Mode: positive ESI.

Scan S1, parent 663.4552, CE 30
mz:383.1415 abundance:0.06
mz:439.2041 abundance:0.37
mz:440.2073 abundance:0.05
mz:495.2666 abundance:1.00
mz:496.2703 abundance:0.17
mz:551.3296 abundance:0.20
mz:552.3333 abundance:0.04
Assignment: [M+H]+ of C42H63O4P, probably Tris(2,4-di-tert-butylphenyl)phosphate, CC(C)(C)c1ccc(OP(=O)(Oc2ccc(C(C)(C)C)cc2C(C)(C)C)Oc2ccc(C(C)(C)C)cc2C(C)(C)C)c(C(C)(C)C)c1. Class: Organic phosphoric acids and derivatives. Retention 6.7 min.
Ranked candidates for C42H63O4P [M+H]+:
  Tris(2,4-di-tert-butylphenyl)phosphate, CC(C)(C)c1ccc(OP(=O)(Oc2ccc(C(C)(C)C)cc2C(C)(C)C)Oc2ccc(C(C)(C)C)cc2C(C)(C)C)c(C(C)(C)C)c1 0.83
  not listed 0.17
Peaks:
  551.3296 C34H48O4P+
  495.2666 C30H40O4P+
  439.2041 C26H32O4P+
  383.1415 C22H24O4P+

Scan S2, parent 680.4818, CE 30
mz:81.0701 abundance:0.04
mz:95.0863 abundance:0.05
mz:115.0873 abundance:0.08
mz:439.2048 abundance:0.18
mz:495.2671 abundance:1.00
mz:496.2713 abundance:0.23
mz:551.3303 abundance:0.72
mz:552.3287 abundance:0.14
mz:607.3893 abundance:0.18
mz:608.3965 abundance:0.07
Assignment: Tentatively Tris(2,4-di-tert-butylphenyl)phosphate, CC(C)(C)c1ccc(OP(=O)(Oc2ccc(C(C)(C)C)cc2C(C)(C)C)Oc2ccc(C(C)(C)C)cc2C(C)(C)C)c(C(C)(C)C)c1 or a related isomer (C42H63O4P, [M+NH4]+). Retention 6.7 min.
Ranked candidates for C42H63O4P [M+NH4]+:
  Tris(2,4-di-tert-butylphenyl)phosphate, CC(C)(C)c1ccc(OP(=O)(Oc2ccc(C(C)(C)C)cc2C(C)(C)C)Oc2ccc(C(C)(C)C)cc2C(C)(C)C)c(C(C)(C)C)c1 0.43
  tris(3,5-ditert-butylphenyl) phosphate, CC(C)(C)c1cc(OP(=O)(Oc2cc(C(C)(C)C)cc(C(C)(C)C)c2)Oc2cc(C(C)(C)C)cc(C(C)(C)C)c2)cc(C(C)(C)C)c1 0.05
  not listed 0.52
Peaks:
  551.3303 C34H48O4P+
  495.2671 C30H40O4P+
  439.2048 C26H32O4P+
  95.0863 C7H11+
  81.0701 C6H9+

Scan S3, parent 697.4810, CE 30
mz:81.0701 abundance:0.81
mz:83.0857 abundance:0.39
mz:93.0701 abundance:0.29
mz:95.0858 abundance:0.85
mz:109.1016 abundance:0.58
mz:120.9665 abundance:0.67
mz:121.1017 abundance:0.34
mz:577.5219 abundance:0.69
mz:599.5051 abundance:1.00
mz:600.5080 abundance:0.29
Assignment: A weak lead: PA 36:4, C39H69O8P, [M+H]+. A better scan would help confirm this. Retention 6.7 min.
Peaks:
  599.5051 C39H67O4+ (loss of H3PO4)
  577.5219 C37H69O4+
  121.1017 C9H13+
  109.1016 C8H13+
  95.0858 C7H11+
  93.0701 C7H9+
  83.0857 C6H11+
  81.0701 C6H9+

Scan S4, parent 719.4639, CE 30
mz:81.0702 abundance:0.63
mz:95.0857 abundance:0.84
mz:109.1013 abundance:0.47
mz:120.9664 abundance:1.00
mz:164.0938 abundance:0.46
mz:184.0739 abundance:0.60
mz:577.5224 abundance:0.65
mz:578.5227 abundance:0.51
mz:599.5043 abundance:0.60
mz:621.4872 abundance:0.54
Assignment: Precursor loses H3PO4 to 621.4872. Low-mass fragments fit 164.0938 C7H10N5+, 109.1013 C8H13+, 95.0857 C7H11+, 81.0702 C6H9+. Formula: undetermined. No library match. Retention 6.8 min.

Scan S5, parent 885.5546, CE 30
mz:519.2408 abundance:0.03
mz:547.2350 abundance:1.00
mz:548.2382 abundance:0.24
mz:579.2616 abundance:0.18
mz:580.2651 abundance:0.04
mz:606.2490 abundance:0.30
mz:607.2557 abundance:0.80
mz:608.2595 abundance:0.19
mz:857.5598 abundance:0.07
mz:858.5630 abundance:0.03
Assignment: Tentatively Pheophytin-b, C=Cc1c(C)c2cc3nc(c4c5[nH]c(cc6nc(cc1[nH]2)C(C=O)=C6CC)c(C)c5C(=O)C4C(=O)OC)C(CCC(=O)OCC=C(C)CCCC(C)CCCC(C)CCCC(C)C)C3C or a related isomer (C55H72N4O6, [M+H]+). Class: Tetrapyrroles and derivatives. Retention 6.8 min.
Ranked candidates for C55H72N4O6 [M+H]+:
  Pheophytin-b, C=Cc1c(C)c2cc3nc(c4c5[nH]c(cc6nc(cc1[nH]2)C(C=O)=C6CC)c(C)c5C(=O)C4C(=O)OC)C(CCC(=O)OCC=C(C)CCCC(C)CCCC(C)CCCC(C)C)C3C 0.65
  not listed 0.35
Peaks:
  857.5598 C54H73N4O5+ (loss of CO)
  607.2557 C35H35N4O6+
  606.2490 C35H34N4O6+•
  579.2616 C34H35N4O5+
  547.2350 C33H31N4O4+

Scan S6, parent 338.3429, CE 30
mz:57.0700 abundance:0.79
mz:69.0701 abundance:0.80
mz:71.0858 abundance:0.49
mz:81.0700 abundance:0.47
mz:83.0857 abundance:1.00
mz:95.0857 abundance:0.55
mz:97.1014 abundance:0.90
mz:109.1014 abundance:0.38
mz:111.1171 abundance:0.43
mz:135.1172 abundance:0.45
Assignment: Likely formula C22H43NO ([M+H]+, ion C22H44NO+). Class: Fatty Acyls. Retention 6.8 min.
Peaks:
  135.1172 C10H15+
  111.1171 C8H15+
  109.1014 C8H13+
  97.1014 C7H13+
  95.0857 C7H11+
  83.0857 C6H11+
  81.0700 C6H9+
  71.0858 C5H11+
  69.0701 C5H9+
  57.0700 C4H9+

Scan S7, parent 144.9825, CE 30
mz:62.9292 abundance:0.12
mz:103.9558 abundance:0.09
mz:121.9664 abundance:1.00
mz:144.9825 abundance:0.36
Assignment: Reads as inorganic or metal-containing ion. Retention 6.8 min.

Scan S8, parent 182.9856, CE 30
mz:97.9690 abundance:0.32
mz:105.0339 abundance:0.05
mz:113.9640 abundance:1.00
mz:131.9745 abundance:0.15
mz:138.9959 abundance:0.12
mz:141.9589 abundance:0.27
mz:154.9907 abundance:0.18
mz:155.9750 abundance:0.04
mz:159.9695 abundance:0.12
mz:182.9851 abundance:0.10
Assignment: Reads as inorganic or metal-containing ion. Retention 6.8 min.

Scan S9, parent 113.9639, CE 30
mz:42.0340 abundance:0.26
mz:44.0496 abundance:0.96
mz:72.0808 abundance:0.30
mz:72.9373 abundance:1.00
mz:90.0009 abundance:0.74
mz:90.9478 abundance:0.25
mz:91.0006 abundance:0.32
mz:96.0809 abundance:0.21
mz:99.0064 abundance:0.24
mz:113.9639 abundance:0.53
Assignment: Formula: undetermined. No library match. Retention 6.8 min.

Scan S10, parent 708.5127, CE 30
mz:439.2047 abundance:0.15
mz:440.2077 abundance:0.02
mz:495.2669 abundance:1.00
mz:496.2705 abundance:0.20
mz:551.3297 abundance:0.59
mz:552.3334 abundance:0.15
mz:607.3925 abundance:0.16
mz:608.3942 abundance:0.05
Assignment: Candidate ion formulas, none certain: C44H71NO4P+, score 0.13. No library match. Retention 6.8 min.

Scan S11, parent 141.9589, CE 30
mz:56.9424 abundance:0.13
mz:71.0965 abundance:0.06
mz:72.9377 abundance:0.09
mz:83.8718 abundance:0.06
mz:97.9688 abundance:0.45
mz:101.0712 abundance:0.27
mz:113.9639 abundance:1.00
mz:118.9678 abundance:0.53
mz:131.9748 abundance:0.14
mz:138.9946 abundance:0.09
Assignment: Reads as inorganic or metal-containing ion. Retention 6.8 min.

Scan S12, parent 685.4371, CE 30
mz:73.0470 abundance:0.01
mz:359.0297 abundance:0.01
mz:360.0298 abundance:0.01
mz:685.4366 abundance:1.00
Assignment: Reads as siloxane background ion. A better scan would help confirm this. Retention 6.8 min.

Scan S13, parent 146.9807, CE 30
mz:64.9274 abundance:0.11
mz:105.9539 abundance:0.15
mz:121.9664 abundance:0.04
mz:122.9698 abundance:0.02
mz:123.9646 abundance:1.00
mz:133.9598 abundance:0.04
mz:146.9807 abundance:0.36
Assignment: Reads as magnesium adduct ion (MgC2H4N2O2Cl+). Retention 6.8 min.

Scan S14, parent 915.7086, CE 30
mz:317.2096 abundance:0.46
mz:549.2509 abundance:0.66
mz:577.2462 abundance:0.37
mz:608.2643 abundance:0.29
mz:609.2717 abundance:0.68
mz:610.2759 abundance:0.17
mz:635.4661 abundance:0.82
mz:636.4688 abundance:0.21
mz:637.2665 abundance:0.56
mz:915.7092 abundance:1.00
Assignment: Best ion formula, uncertain: C57H96NaO7+. Retention 6.8 min.

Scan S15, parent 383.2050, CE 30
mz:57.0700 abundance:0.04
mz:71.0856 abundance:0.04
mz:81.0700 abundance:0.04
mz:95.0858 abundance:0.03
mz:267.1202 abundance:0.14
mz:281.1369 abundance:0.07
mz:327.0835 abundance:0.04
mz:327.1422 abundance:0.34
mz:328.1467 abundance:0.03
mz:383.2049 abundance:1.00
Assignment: [M+Na]+ of C18H32O7, probably Tributyl citrate, CCCCOC(=O)CC(O)(CC(=O)OCCCC)C(=O)OCCCC. Class: Carboxylic acids and derivatives. Retention 6.8 min.
Ranked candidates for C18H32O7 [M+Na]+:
  Tributyl citrate, CCCCOC(=O)CC(O)(CC(=O)OCCCC)C(=O)OCCCC 0.86
  tris(2-methylpropyl) 2-hydroxypropane-1,2,3-tricarboxylate, CC(C)COC(=O)CC(O)(CC(=O)OCC(C)C)C(=O)OCC(C)C 0.06
  not listed 0.08
Peaks:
  383.2049 C18H32NaO7+ (precursor)
  327.1422 C14H24NaO7+ (loss of C4H8)
  281.1369 C13H22NaO5+
  267.1202 C12H20NaO5+
  95.0858 C7H11+
  81.0700 C6H9+
  71.0856 C5H11+
  57.0700 C4H9+ from *CCCC

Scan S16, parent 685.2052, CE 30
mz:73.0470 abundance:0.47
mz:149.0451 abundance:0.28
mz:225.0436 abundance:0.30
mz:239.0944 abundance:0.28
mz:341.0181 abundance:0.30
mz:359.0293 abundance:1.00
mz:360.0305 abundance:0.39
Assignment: Reads as siloxane background ion. The spectrum may be mixed. Retention 6.8 min.

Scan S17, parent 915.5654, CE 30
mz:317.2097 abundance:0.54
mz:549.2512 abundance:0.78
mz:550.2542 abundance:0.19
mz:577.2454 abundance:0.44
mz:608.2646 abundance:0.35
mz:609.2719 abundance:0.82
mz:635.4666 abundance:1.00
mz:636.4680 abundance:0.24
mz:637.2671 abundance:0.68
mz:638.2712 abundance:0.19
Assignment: Formula: undetermined. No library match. The spectrum may be mixed. Retention 6.8 min.

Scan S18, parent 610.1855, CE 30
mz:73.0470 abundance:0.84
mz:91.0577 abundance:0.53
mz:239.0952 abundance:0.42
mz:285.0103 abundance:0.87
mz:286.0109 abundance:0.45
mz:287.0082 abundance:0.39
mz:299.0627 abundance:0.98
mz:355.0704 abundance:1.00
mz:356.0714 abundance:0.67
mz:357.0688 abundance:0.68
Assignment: Formula: undetermined. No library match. Retention 6.8 min.

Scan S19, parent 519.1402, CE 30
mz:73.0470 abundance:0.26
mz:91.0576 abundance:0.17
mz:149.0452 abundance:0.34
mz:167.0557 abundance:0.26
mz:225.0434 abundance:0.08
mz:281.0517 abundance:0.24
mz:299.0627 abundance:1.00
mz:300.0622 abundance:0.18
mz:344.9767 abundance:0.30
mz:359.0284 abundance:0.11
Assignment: Low-mass fragments fit 149.0452 C5H9O5+. Formula: undetermined. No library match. Retention 6.8 min.

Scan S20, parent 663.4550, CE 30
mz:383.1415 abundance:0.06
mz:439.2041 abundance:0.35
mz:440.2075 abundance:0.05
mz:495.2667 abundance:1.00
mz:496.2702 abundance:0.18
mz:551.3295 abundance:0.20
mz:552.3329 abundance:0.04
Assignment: [M+H]+ of C42H63O4P, probably Tris(2,4-di-tert-butylphenyl)phosphate, CC(C)(C)c1ccc(OP(=O)(Oc2ccc(C(C)(C)C)cc2C(C)(C)C)Oc2ccc(C(C)(C)C)cc2C(C)(C)C)c(C(C)(C)C)c1. Retention 6.8 min.
Ranked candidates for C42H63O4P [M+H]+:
  Tris(2,4-di-tert-butylphenyl)phosphate, CC(C)(C)c1ccc(OP(=O)(Oc2ccc(C(C)(C)C)cc2C(C)(C)C)Oc2ccc(C(C)(C)C)cc2C(C)(C)C)c(C(C)(C)C)c1 0.83
  not listed 0.17
Peaks:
  551.3295 C34H48O4P+
  495.2667 C30H40O4P+
  439.2041 C26H32O4P+
  383.1415 C22H24O4P+

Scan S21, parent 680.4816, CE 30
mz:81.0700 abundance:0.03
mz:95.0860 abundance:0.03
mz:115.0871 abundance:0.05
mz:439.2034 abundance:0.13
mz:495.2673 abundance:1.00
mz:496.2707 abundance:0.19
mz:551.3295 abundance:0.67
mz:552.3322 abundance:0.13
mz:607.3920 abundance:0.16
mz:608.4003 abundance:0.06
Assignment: [M+NH4]+ of C42H63O4P; best candidate, uncertain: Tris(2,4-di-tert-butylphenyl)phosphate, CC(C)(C)c1ccc(OP(=O)(Oc2ccc(C(C)(C)C)cc2C(C)(C)C)Oc2ccc(C(C)(C)C)cc2C(C)(C)C)c(C(C)(C)C)c1. Retention 6.8 min.
Ranked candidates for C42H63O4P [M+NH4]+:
  Tris(2,4-di-tert-butylphenyl)phosphate, CC(C)(C)c1ccc(OP(=O)(Oc2ccc(C(C)(C)C)cc2C(C)(C)C)Oc2ccc(C(C)(C)C)cc2C(C)(C)C)c(C(C)(C)C)c1 0.61
  not listed 0.39
Peaks:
  607.3920 C38H56O4P+ (loss of C4H11N)
  551.3295 C34H48O4P+
  495.2673 C30H40O4P+
  439.2034 C26H32O4P+

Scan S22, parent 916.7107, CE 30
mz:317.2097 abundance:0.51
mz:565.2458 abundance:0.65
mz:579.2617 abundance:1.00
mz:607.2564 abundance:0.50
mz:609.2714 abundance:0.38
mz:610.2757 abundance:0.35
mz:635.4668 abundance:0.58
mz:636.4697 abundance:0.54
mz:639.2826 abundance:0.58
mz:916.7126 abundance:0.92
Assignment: Best ion formula, uncertain: C57H96NaO7+. The selected precursor is its M+1 isotope peak. Retention 6.8 min.

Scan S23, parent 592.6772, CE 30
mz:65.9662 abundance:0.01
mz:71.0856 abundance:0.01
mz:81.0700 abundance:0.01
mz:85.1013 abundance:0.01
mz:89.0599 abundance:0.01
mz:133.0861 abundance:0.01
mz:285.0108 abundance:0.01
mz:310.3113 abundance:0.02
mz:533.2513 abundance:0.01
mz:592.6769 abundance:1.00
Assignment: Reads as siloxane background ion. A better scan would help confirm this. Retention 6.8 min.

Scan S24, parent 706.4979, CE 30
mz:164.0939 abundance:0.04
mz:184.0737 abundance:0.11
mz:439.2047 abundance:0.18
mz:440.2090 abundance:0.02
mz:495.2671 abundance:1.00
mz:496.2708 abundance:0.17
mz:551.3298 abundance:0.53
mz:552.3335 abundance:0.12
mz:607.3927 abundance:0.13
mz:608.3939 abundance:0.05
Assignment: Candidate ion formulas, none certain: C44H69NO4P+, score 0.20. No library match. Retention 6.8 min.

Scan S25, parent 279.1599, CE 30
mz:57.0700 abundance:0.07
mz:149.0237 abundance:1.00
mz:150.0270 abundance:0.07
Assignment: Tentatively Dibutyl phthalate, CCCCOC(=O)c1ccccc1C(=O)OCCCC or a related isomer (C16H22O4, [M+H]+). Class: Benzene and substituted derivatives. Retention 6.8 min.
Ranked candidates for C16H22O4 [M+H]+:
  Dibutyl phthalate, CCCCOC(=O)c1ccccc1C(=O)OCCCC 0.67
  Diisobutyl phthalate, CC(C)COC(=O)c1ccccc1C(=O)OCC(C)C 0.08
  not listed 0.25
Peaks:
  149.0237 C8H5O3+
  57.0700 C4H9+

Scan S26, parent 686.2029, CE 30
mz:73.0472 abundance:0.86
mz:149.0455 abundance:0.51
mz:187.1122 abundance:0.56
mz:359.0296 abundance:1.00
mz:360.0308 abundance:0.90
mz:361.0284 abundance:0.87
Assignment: Reads as siloxane background ion. The spectrum may be mixed. Retention 6.8 min.

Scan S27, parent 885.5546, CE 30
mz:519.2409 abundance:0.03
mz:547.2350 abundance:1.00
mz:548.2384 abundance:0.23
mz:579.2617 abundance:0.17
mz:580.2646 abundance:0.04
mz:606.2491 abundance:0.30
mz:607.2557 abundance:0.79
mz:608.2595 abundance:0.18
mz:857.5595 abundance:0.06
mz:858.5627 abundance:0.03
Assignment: Tentatively Pheophytin-b, C=Cc1c(C)c2cc3nc(c4c5[nH]c(cc6nc(cc1[nH]2)C(C=O)=C6CC)c(C)c5C(=O)C4C(=O)OC)C(CCC(=O)OCC=C(C)CCCC(C)CCCC(C)CCCC(C)C)C3C or a related isomer (C55H72N4O6, [M+H]+). Retention 6.8 min.
Ranked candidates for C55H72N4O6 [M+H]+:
  Pheophytin-b, C=Cc1c(C)c2cc3nc(c4c5[nH]c(cc6nc(cc1[nH]2)C(C=O)=C6CC)c(C)c5C(=O)C4C(=O)OC)C(CCC(=O)OCC=C(C)CCCC(C)CCCC(C)CCCC(C)C)C3C 0.65
  not listed 0.35
Peaks:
  857.5595 C54H73N4O5+ (loss of CO)
  607.2557 C35H35N4O6+
  606.2491 C35H34N4O6+•
  579.2617 C34H35N4O5+
  547.2350 C33H31N4O4+

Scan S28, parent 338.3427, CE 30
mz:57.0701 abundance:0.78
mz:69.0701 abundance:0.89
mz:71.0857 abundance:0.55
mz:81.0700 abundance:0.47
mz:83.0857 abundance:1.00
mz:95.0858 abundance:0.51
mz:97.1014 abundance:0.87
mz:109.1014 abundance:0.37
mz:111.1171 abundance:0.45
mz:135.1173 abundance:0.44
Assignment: Likely formula C22H43NO ([M+H]+, ion C22H44NO+). Retention 6.8 min.
Peaks:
  135.1173 C10H15+
  111.1171 C8H15+
  109.1014 C8H13+
  97.1014 C7H13+
  95.0858 C7H11+
  83.0857 C6H11+
  81.0700 C6H9+
  71.0857 C5H11+
  69.0701 C5H9+
  57.0701 C4H9+

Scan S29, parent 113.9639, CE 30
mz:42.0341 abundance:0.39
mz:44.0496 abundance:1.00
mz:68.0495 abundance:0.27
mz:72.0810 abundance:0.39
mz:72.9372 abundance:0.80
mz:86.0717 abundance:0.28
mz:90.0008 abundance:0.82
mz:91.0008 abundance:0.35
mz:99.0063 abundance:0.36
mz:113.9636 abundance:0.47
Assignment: Formula: undetermined. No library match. Retention 6.8 min.

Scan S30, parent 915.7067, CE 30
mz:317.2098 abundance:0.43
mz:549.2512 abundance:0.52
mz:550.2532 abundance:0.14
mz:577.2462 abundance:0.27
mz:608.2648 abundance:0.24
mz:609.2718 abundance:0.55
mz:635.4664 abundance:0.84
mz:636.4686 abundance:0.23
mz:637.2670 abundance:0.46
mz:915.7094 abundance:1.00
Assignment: Best ion formula, uncertain: C57H96NaO7+. Retention 6.9 min.

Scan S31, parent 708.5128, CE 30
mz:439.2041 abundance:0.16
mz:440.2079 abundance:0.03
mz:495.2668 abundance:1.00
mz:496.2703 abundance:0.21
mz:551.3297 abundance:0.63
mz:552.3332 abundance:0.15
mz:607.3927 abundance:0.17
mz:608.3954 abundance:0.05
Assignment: Candidate ion formulas, none certain: C44H71NO4P+, score 0.28. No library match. Retention 6.9 min.

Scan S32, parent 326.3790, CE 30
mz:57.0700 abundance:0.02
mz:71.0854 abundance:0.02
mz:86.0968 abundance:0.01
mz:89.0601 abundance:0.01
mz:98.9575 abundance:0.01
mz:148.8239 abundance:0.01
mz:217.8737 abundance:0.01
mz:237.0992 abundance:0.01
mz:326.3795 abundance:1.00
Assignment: Best ion formula, uncertain: C22H48N+. Class: Organonitrogen compounds. Retention 6.9 min.
Peaks:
  326.3795 C22H48N+ (precursor)
  86.0968 C5H12N+
  71.0854 C5H11+
  57.0700 C4H9+

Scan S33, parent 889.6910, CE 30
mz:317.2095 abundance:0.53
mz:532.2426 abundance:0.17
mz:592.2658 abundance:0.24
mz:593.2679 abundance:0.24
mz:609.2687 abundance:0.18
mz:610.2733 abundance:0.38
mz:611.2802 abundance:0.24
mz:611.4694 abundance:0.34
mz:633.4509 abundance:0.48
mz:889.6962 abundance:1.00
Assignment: Best ion formula, uncertain: C55H94NaO7+. Retention 6.9 min.

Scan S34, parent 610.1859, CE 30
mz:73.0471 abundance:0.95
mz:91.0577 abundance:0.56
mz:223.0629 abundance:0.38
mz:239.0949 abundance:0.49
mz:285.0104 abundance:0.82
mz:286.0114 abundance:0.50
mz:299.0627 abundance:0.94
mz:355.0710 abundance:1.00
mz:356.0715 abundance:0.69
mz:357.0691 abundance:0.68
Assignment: Formula: undetermined. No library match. Retention 6.9 min.

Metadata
Acquired on: Thermo Orbitrap Exploris 120
Material: sterilized milk culture
Treatment: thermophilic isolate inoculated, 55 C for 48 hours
Method: positive ion mode
Group: thermophile
Strain: isolate GR1
This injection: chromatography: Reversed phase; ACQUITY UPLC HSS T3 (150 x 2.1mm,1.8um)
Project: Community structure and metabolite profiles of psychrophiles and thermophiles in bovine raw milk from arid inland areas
